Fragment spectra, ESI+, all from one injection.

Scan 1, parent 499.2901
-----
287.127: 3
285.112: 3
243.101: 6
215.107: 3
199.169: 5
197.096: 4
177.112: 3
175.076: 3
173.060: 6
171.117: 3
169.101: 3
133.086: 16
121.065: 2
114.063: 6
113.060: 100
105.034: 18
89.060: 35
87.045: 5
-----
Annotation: Small ions: 113.060 C6H9O2+, 89.060 C4H9O2+. No formula scored well. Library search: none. Observed at 17.1 min.

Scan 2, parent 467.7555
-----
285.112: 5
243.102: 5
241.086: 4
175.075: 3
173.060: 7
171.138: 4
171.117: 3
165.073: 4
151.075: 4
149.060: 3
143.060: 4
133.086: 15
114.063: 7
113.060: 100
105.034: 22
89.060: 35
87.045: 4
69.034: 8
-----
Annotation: Small ions: 113.060 C6H9O2+, 89.060 C4H9O2+, 69.034 C4H5O+. No formula scored well. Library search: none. Observed at 17.1 min.

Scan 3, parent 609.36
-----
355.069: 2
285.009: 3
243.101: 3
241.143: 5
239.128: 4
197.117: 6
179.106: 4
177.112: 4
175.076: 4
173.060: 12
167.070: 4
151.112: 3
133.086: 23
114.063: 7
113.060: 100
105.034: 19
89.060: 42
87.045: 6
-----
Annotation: Small ions: 113.060 C6H9O2+, 89.060 C4H9O2+, 87.045 C4H7O2+. No formula scored well. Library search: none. Observed at 17.0 min.

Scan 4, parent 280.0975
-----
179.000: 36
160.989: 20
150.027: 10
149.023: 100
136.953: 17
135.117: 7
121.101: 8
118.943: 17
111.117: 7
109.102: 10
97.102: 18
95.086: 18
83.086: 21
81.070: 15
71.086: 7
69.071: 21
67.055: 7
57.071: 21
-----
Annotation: Small ions: 97.102 C7H13+, 95.086 C7H11+, 83.086 C6H11+, 81.070 C6H9+, 71.086 C5H11+, 69.071 C5H9+, 67.055 C5H7+, 57.071 C4H9+. No formula scored well. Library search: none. Observed at 17.0 min.

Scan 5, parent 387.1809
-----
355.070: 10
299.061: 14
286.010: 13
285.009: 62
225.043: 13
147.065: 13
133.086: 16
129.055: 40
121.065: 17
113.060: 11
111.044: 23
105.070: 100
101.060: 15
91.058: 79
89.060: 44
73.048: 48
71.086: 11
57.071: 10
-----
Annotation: Small ions: 121.065 C8H9O+, 113.060 C6H9O2+, 111.044 C6H7O2+, 105.070 C8H9+, 101.060 C5H9O2+, 89.060 C4H9O2+, 71.086 C5H11+, 57.071 C4H9+. No formula scored well. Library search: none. Observed at 17.1 min.

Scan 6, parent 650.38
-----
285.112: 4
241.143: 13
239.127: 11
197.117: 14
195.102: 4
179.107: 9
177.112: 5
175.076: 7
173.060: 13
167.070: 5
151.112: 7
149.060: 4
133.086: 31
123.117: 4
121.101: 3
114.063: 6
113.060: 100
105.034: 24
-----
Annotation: Small ions: 113.060 C6H9O2+. No formula scored well. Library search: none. Observed at 17.1 min.

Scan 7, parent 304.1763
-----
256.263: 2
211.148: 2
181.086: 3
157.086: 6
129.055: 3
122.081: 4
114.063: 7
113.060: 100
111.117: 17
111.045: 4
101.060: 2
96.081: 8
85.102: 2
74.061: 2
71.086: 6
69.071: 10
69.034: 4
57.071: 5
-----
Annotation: Small ions: 113.060 C6H9O2+, 111.117 C8H15+, 96.081 C6H10N+, 71.086 C5H11+, 69.071 C5H9+, 57.071 C4H9+. No formula scored well. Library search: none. Observed at 17.0 min.

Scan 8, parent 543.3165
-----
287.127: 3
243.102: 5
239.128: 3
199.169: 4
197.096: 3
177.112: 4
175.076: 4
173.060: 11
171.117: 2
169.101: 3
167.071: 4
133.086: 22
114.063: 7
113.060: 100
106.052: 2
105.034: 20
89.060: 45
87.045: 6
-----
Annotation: Small ions: 113.060 C6H9O2+, 89.060 C4H9O2+, 87.045 C4H7O2+. No formula scored well. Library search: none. Observed at 17.1 min.

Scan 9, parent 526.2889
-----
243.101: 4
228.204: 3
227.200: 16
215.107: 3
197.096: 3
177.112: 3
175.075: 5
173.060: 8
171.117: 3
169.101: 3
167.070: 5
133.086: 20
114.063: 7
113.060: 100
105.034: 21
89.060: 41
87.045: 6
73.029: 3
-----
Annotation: Small ions: 113.060 C6H9O2+, 89.060 C4H9O2+, 87.045 C4H7O2+. No formula scored well. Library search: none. Observed at 17.0 min.

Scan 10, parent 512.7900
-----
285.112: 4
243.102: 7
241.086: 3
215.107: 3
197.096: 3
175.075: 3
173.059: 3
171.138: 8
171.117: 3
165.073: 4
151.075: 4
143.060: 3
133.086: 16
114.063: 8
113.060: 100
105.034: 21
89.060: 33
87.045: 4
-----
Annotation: Small ions: 113.060 C6H9O2+, 89.060 C4H9O2+. No formula scored well. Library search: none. Observed at 17.0 min.

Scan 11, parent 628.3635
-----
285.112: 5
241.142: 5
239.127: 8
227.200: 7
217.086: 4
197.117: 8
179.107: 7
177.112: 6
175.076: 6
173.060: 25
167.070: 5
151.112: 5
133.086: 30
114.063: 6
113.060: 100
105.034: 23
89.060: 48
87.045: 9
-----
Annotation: Small ions: 113.060 C6H9O2+, 89.060 C4H9O2+, 87.045 C4H7O2+. No formula scored well. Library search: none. Observed at 17.1 min.

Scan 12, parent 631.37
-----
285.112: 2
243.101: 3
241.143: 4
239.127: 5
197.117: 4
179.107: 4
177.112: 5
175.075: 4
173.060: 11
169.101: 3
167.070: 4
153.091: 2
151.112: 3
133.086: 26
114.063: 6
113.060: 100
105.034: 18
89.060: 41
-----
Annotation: Small ions: 113.060 C6H9O2+, 89.060 C4H9O2+. No formula scored well. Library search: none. Observed at 17.0 min.

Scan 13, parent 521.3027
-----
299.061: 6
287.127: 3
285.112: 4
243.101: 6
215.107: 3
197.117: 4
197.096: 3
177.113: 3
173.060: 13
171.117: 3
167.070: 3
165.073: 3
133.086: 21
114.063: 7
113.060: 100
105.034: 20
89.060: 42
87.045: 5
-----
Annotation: Small ions: 113.060 C6H9O2+, 89.060 C4H9O2+, 87.045 C4H7O2+. No formula scored well. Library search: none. Observed at 17.0 min.

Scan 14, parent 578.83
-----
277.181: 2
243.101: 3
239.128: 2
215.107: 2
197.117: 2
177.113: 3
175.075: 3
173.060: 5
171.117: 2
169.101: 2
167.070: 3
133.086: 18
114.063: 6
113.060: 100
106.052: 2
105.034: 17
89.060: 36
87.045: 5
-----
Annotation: Small ions: 113.060 C6H9O2+, 89.060 C4H9O2+. No formula scored well. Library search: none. Observed at 17.1 min.

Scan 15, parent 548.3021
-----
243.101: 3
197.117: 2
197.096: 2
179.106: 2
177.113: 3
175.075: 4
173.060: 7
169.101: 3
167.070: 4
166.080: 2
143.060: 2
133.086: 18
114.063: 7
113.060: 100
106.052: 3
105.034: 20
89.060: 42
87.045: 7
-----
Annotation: Small ions: 113.060 C6H9O2+, 89.060 C4H9O2+, 87.045 C4H7O2+. No formula scored well. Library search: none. Observed at 17.1 min.

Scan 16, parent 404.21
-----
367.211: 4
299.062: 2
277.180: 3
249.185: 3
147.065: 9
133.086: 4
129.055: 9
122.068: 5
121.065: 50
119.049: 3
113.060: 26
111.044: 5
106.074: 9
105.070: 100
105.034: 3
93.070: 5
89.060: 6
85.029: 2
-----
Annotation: Small ions: 113.060 C6H9O2+, 105.070 C8H9+, 93.070 C7H9+, 89.060 C4H9O2+. No formula scored well. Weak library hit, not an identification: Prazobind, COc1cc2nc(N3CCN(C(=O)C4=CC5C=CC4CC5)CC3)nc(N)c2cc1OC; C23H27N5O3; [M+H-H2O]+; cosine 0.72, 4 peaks. Observed at 17.0 min.

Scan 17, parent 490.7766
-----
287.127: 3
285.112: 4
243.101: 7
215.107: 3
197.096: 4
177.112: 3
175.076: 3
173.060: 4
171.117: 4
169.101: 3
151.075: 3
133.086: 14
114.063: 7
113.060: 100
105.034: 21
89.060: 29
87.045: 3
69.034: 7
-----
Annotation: Small ions: 113.060 C6H9O2+, 89.060 C4H9O2+, 69.034 C4H5O+. No formula scored well. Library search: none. Observed at 17.1 min.

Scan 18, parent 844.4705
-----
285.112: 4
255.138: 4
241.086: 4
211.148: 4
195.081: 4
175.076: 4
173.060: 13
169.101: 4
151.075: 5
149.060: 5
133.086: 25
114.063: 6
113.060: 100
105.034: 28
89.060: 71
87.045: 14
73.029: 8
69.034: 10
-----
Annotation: Small ions: 113.060 C6H9O2+, 89.060 C4H9O2+, 87.045 C4H7O2+, 73.029 C3H5O2+, 69.034 C4H5O+. No formula scored well. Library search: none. Observed at 17.0 min.

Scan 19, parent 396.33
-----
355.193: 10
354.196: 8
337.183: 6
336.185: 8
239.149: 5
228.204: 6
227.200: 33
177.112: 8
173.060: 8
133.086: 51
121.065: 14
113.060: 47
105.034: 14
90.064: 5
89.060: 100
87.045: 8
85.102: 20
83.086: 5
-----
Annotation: Small ions: 121.065 C8H9O+, 113.060 C6H9O2+, 89.060 C4H9O2+, 87.045 C4H7O2+, 85.102 C6H13+. No formula scored well. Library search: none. Observed at 17.0 min.

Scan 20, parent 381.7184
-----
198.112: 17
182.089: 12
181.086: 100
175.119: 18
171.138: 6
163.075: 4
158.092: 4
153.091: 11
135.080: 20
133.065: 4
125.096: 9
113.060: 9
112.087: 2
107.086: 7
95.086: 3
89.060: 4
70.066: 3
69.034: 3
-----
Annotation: Small ions: 113.060 C6H9O2+, 107.086 C8H11+. No formula scored well. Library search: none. Observed at 17.1 min.

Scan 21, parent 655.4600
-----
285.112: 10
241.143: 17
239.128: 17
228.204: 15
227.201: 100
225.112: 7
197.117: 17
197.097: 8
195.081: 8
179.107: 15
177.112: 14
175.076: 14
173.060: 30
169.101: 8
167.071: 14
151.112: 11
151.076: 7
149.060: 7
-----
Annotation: Small ions: 169.101 C13H13+. No formula scored well. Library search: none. Observed at 17.1 min.

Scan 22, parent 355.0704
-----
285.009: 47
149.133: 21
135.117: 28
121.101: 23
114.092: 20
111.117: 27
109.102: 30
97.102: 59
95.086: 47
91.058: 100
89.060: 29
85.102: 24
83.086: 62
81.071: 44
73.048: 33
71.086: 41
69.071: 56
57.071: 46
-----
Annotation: Likely siloxane background ion. A better scan would help confirm this. (p = 0.90). Observed at 17.1 min.

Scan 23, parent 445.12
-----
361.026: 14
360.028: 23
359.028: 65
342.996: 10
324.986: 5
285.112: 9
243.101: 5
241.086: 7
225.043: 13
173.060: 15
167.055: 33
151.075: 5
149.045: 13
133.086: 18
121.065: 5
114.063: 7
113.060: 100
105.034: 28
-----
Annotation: Likely siloxane background ion. (p = 0.95). Observed at 17.1 min.

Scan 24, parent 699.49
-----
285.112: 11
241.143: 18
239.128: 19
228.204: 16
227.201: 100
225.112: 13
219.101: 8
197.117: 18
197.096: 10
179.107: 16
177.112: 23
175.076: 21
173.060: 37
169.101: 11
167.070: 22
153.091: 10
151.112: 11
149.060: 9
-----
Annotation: Small ions: 169.101 C13H13+. No formula scored well. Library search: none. Observed at 17.0 min.

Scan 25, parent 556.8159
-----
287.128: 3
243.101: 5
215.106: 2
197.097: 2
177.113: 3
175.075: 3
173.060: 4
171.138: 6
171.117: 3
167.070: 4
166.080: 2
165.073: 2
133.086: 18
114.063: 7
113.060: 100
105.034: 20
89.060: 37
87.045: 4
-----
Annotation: Small ions: 113.060 C6H9O2+, 89.060 C4H9O2+. No formula scored well. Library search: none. Observed at 17.0 min.

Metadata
Species: Theonella swinhoei
Acquired on: Q Exactive
Preparation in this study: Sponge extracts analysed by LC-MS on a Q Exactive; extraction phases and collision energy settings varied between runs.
Title: Theonella swinhoei (white chemotype)
MassIVE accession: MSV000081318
